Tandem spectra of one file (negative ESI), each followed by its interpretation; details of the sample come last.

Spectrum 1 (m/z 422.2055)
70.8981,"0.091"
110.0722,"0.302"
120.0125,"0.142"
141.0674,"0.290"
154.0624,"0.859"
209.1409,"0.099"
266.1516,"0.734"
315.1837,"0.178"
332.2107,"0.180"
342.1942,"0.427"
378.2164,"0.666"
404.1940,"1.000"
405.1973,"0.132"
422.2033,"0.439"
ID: Fragments: 404.1940 C19H26N5O5-, 266.1516 C13H20N3O3-, 154.0624 C6H8N3O2-. Tentative composition C19H28N5O6-. (p = 0.55). RT = 6.1 min CE 30.

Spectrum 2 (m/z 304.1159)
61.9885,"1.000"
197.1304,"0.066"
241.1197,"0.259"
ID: Tentative composition C11H18N3O7-. (p = 0.70). RT = 6.1 min CE 30.

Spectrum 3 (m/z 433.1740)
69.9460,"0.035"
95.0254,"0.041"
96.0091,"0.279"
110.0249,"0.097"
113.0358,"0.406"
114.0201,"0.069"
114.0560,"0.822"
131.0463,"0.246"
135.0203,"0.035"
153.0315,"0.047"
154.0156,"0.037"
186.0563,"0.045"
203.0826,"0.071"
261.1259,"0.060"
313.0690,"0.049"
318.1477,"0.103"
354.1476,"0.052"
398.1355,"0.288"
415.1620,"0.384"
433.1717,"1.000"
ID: Tentative composition C20H25N4O7-. (p = 0.74). RT = 6.1 min CE 30.

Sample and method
MS platform: Thermo Scientific Q Exactive Plus
